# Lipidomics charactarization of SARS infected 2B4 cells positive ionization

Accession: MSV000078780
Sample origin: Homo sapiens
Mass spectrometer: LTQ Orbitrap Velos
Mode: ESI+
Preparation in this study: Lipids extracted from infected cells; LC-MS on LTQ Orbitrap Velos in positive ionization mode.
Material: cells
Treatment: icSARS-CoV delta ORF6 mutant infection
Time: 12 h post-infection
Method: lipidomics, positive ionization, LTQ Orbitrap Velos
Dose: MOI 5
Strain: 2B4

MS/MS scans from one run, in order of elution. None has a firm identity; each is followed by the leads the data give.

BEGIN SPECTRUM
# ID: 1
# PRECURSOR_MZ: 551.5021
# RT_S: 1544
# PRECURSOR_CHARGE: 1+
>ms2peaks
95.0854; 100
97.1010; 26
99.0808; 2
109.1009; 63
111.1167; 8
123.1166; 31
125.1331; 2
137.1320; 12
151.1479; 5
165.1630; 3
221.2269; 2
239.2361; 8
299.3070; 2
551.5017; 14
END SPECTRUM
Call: Ion formula C35H67O4+; adduct and structure open. Class: Glycerolipids.
Annotated peaks: 551.5017 = C35H67O4+ precursor | 239.2361 = C16H31O+ | 151.1479 = C11H19+ | 137.1320 = C10H17+ | 123.1166 = C9H15+ | 111.1167 = C8H15+ | 109.1009 = C8H13+ | 97.1010 = C7H13+ | 95.0854 = C7H11+

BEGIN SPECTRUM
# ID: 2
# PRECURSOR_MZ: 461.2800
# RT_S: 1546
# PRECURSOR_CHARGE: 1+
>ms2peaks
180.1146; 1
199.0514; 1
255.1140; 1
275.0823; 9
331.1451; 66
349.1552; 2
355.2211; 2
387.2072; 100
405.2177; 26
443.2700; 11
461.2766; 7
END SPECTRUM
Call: Candidate ion formulas, none certain: C27H42O4P+, score 0.82; C32H38NaO+, score 0.09. Assuming C27H42O4P+: main product ions: 443.2700 C27H40O3P+, 405.2177 C23H34O4P+, 387.2072 C23H32O3P+, 331.1451 C19H24O3P+, 275.0823 C15H16O3P+. Losses from the precursor: H2O to 443.2700, C4H8 to 405.2177.

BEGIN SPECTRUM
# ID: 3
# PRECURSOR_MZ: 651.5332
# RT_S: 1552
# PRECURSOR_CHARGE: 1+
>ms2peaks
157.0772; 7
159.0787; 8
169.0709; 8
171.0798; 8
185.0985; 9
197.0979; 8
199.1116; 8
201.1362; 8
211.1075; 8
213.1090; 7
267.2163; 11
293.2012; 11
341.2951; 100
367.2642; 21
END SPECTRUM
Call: Ion formula C43H71O4+; adduct and structure open. A better scan would help confirm this. Much of the strong signal is not assigned to this ion.

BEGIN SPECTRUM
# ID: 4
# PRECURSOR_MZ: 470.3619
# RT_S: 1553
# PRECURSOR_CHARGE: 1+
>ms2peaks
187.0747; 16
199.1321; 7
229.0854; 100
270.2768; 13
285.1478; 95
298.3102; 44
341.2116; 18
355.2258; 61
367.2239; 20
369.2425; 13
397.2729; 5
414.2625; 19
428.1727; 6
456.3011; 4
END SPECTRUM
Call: Ion formula C30H48NO3+; adduct and structure open. A better scan would help confirm this.
Annotated peaks: 397.2729 = C26H37O3+ (loss of C4H11N) | 369.2425 = C24H33O3+ | 355.2258 = C23H31O3+ | 341.2116 = C22H29O3+ | 298.3102 = C19H40NO+ | 285.1478 = C18H21O3+ | 229.0854 = C14H13O3+ | 199.1321 = C11H19O3+ | 187.0747 = C12H11O2+

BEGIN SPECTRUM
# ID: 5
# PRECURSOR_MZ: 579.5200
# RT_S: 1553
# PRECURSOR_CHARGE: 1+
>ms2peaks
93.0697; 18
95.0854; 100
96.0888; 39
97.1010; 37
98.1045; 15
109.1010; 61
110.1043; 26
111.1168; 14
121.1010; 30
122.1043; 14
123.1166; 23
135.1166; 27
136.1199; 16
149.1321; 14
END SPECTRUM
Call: Small ions: 149.1321 C11H17+, 135.1166 C10H15+, 123.1166 C9H15+, 121.1010 C9H13+, 111.1168 C8H15+, 109.1010 C8H13+, 97.1010 C7H13+, 95.0854 C7H11+, 93.0697 C7H9+.

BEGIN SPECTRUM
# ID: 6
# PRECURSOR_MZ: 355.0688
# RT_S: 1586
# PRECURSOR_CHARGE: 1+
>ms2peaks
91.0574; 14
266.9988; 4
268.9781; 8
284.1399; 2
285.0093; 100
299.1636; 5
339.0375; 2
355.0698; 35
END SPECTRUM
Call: Likely siloxane background ion.

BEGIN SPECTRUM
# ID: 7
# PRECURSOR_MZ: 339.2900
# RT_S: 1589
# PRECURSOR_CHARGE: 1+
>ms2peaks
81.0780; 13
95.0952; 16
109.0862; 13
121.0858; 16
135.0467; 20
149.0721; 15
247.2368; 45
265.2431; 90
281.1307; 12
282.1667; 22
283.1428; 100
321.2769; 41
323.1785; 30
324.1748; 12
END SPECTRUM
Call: Tentative composition C21H39O3+. A better scan would help confirm this. Much of the strong signal is not assigned to this ion.

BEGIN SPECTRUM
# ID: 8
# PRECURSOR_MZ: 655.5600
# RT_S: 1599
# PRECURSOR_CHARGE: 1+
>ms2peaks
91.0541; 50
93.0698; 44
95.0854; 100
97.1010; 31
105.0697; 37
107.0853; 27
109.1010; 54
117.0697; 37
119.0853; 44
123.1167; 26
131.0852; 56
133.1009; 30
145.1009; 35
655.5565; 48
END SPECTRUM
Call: Candidate ion formulas, none certain: C38H75N2O6+, score 0.48. Small ions: 145.1009 C11H13+, 133.1009 C10H13+, 131.0852 C10H11+, 123.1167 C9H15+, 119.0853 C9H11+, 117.0697 C9H9+, 109.1010 C8H13+, 107.0853 C8H11+, 105.0697 C8H9+, 97.1010 C7H13+, 95.0854 C7H11+, 93.0698 C7H9+, 91.0541 C7H7+.

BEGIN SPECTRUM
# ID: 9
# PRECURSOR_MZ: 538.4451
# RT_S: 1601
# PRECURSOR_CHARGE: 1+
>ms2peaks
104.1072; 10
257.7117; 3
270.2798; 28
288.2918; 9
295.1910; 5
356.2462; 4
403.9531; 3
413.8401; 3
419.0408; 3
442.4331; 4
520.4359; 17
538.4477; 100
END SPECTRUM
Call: Tentative composition C32H60NO5+.
Annotated peaks: 538.4477 = C32H60NO5+ precursor | 520.4359 = C32H58NO4+ (loss of H2O) | 295.1910 = C17H27O4+ | 270.2798 = C17H36NO+ | 104.1072 = C5H14NO+

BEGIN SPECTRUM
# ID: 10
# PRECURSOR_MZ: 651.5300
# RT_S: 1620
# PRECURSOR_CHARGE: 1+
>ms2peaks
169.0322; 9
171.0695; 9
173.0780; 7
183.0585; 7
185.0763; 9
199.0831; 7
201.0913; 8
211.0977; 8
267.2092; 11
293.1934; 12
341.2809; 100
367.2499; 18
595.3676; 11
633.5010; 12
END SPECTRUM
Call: Ion formula C43H71O4+; adduct and structure open. A better scan would help confirm this.

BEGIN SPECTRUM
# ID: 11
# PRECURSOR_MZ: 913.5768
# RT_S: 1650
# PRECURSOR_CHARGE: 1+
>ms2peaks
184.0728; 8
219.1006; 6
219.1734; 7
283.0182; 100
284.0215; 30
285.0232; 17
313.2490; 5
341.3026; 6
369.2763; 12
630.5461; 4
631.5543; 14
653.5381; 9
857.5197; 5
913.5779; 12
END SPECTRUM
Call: C47H87NaO13P+; most likely C47H87O13P as [M+Na]+. No structure assigned. Class: Glycerophospholipids.
Annotated peaks: 913.5779 = C47H87NaO13P+ precursor | 313.2490 = C20H34NaO+ | 283.0182 = C6H13NaO9P+ | 219.1734 = C15H23O+ | 219.1006 = C13H15O3+

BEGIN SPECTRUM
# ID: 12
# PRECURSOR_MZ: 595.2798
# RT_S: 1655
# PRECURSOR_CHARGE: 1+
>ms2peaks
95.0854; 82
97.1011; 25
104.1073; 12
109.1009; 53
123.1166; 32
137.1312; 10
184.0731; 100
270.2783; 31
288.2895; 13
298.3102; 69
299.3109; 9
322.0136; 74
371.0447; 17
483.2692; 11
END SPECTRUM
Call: Small ions: 123.1166 C9H15+, 109.1009 C8H13+, 104.1073 C5H14NO+, 97.1011 C7H13+, 95.0854 C7H11+.

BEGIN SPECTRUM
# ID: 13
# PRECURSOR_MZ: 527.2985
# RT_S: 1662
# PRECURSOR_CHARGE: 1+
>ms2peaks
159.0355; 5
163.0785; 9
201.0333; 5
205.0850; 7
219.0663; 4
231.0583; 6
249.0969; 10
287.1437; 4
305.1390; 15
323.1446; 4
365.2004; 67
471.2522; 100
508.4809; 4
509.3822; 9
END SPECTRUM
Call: Tentative composition C31H43O7+. A better scan would help confirm this.

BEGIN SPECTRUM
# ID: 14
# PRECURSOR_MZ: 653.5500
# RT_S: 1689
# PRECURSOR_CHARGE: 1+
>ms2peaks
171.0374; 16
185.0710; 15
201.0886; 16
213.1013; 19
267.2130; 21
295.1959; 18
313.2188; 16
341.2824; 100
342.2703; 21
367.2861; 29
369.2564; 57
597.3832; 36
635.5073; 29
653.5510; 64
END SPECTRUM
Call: Ion formula C43H73O4+; adduct and structure open. A better scan would help confirm this. Much of the strong signal is not assigned to this ion.

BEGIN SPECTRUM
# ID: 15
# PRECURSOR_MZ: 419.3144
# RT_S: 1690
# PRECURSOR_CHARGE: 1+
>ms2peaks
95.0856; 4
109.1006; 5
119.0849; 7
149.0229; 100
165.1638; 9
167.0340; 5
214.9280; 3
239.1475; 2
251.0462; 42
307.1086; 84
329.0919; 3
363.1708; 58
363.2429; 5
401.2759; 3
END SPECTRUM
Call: C26H43O4+; most likely C26H42O4 as [M+H]+. No structure assigned. Much of the strong signal is not assigned to this ion.

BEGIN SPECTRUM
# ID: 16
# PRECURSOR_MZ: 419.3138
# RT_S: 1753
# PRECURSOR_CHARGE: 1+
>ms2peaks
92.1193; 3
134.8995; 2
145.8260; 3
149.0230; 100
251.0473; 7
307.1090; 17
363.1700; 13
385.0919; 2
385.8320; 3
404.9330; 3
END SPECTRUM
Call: C26H43O4+; most likely C26H42O4 as [M+H]+. No structure assigned. Class: Benzene and substituted derivatives.
Chance of each structure for C26H42O4 [M+H]+: 15% Diisononyl phthalate, CC(C)CCCCCCOC(=O)c1ccccc1C(=O)OCCCCCCC(C)C | 4% Octyl decyl phthalate, CCCCCCCCCCOC(=O)c1ccccc1C(=O)OCCCCCCCC | 81% other
Annotated peaks: 149.0230 = C8H5O3+

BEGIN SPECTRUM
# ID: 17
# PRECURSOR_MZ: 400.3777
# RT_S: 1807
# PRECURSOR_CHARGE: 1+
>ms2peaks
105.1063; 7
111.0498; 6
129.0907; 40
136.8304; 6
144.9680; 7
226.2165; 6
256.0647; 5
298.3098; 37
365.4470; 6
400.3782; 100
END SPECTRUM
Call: C24H50NO3+; most likely C24H49NO3 as [M+H]+. No structure assigned.
Annotated peaks: 400.3782 = C24H50NO3+ precursor | 298.3098 = C19H40NO+ | 226.2165 = C14H28NO+ | 129.0907 = C7H13O2+

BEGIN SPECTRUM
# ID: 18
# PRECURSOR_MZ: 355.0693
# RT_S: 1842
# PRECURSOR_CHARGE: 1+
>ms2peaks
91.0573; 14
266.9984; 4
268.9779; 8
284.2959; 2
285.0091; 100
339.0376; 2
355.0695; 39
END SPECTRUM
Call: Likely siloxane background ion.

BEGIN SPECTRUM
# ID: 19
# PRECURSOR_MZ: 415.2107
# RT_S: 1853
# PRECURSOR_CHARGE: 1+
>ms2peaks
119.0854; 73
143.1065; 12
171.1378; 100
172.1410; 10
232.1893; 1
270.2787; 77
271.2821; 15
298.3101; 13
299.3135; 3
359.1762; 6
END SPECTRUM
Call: Tentative composition C24H31O6+. A better scan would help confirm this.
Chance of each structure for C24H30O6 [M+H]+: 11% Dimethyldibenzylidene sorbitol, Cc1ccc(C2OC3COC(c4ccc(C)c(C)c4)OC3C(C(O)CO)O2)cc1C | 6% CCc1ccc(C2OC3COC(c4ccc(CC)cc4)OC3C(C(O)CO)O2)cc1 | 83% other
Annotated peaks: 171.1378 = C10H19O2+ | 143.1065 = C8H15O2+ | 119.0854 = C9H11+

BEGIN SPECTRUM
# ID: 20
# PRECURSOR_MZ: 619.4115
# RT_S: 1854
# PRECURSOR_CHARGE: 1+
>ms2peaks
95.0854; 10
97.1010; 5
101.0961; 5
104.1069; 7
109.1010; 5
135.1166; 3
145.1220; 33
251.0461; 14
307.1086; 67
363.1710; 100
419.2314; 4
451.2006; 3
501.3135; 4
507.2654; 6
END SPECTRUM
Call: Small ions: 109.1010 C8H13+, 104.1069 C5H14NO+, 95.0854 C7H11+.

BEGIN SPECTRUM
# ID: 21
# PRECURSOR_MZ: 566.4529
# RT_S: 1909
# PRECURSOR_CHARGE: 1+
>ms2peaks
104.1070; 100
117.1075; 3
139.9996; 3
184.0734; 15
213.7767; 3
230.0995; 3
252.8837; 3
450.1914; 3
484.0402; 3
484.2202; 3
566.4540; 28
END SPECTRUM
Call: Likely the lipid LPC O-22:0 (C30H64NO6P, [M+H]+).
Annotated peaks: 566.4540 = C30H65NO6P+ precursor | 184.0734 = C5H15NO4P+ | 104.1070 = C5H14NO+

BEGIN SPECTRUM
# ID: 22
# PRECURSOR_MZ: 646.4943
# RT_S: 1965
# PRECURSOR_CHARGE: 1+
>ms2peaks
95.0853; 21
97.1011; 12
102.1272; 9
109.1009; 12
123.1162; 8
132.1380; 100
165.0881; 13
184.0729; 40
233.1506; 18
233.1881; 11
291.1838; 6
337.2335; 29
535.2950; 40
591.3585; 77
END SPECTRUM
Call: Small ions: 132.1380 C7H18NO+, 123.1162 C9H15+, 109.1009 C8H13+, 102.1272 C6H16N+, 97.1011 C7H13+, 95.0853 C7H11+.

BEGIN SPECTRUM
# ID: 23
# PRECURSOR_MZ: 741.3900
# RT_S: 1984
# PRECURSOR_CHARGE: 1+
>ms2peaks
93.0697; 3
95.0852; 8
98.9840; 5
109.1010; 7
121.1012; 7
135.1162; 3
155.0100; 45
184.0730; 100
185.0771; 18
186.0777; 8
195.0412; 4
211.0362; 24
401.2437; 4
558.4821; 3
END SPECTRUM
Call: Small ions: 121.1012 C9H13+, 109.1010 C8H13+, 95.0852 C7H11+.

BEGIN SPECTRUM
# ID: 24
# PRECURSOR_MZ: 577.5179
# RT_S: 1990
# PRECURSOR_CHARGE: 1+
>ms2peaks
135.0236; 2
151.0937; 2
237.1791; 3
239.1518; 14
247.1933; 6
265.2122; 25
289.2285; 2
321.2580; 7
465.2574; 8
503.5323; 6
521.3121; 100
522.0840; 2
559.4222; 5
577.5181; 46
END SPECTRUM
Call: Tentative composition C37H69O4+. A better scan would help confirm this. Much of the strong signal is not assigned to this ion.

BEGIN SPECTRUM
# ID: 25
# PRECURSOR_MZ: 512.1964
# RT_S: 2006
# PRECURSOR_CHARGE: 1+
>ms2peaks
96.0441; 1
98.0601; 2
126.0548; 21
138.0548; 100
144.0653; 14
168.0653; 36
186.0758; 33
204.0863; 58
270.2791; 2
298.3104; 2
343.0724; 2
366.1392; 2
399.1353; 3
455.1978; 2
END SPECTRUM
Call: Tentatively globo-H, CC(=O)NC1C(O)OC(CO)C(O)C1OC1OC(CO)C(O)C(O)C1OC1OC(C)C(O)C(O)C1O or a related isomer (C20H35NO15, [M+H-H2O]+). Class: Organooxygen compounds.
Chance of each structure for C20H35NO15 [M+H-H2O]+: 27% globo-H, CC(=O)NC1C(O)OC(CO)C(O)C1OC1OC(CO)C(O)C(O)C1OC1OC(C)C(O)C(O)C1O | 8% Glycan Le-X Trisaccharide, CC(=O)NC1C(O)OC(CO)C(OC2OC(CO)C(O)C(O)C2O)C1OC1OC(C)C(O)C(O)C1O | 6% Glycan Le-A Trisaccharide, CC(=O)NC1C(O)OC(CO)C(OC2OC(C)C(O)C(O)C2O)C1OC1OC(CO)C(O)C(O)C1O | 59% other
Annotated peaks: 204.0863 = C8H14NO5+ | 186.0758 = C8H12NO4+ | 168.0653 = C8H10NO3+ | 144.0653 = C6H10NO3+ | 138.0548 = C7H8NO2+ | 126.0548 = C6H8NO2+

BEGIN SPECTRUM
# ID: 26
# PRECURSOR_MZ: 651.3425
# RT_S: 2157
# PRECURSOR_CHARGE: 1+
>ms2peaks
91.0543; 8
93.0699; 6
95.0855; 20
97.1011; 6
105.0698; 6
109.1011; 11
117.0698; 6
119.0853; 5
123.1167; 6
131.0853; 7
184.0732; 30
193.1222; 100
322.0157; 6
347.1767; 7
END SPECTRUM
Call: Small ions: 131.0853 C10H11+, 123.1167 C9H15+, 117.0698 C9H9+, 109.1011 C8H13+, 105.0698 C8H9+, 97.1011 C7H13+, 95.0855 C7H11+, 93.0699 C7H9+, 91.0543 C7H7+.

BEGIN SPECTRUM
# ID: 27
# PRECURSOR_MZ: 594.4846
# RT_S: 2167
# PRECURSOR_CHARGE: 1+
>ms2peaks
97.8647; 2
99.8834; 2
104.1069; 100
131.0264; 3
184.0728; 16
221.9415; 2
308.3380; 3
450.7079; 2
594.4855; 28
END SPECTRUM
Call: Likely the lipid LPC O-24:0 (C32H68NO6P, [M+H]+).
Annotated peaks: 594.4855 = C32H69NO6P+ precursor | 184.0728 = C5H15NO4P+ | 104.1069 = C5H14NO+

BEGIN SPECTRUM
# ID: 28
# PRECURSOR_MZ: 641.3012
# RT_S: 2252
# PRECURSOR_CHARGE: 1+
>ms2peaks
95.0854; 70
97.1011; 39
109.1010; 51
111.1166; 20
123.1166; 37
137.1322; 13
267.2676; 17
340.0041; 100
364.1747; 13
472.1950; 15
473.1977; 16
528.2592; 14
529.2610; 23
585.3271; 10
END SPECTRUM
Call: Small ions: 137.1322 C10H17+, 123.1166 C9H15+, 111.1166 C8H15+, 109.1010 C8H13+, 97.1011 C7H13+, 95.0854 C7H11+.

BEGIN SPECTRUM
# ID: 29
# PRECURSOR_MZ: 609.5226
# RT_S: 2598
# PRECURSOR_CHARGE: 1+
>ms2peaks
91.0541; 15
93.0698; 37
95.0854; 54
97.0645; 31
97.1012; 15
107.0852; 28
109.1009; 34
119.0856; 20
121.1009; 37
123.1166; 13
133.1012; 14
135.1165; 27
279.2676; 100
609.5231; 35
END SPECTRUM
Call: Candidate ion formulas, none certain: C41H69O3+, score 0.77. The first would be C41H68O3 as [M+H]+. Assuming C41H69O3+: peaks explained: 279.2676 C19H35O+, 135.1165 C10H15+, 133.1012 C10H13+, 123.1166 C9H15+, 121.1009 C9H13+, 119.0856 C9H11+, 109.1009 C8H13+, 107.0852 C8H11+, 97.1012 C7H13+, 97.0645 C6H9O+, 95.0854 C7H11+, 93.0698 C7H9+, 91.0541 C7H7+.
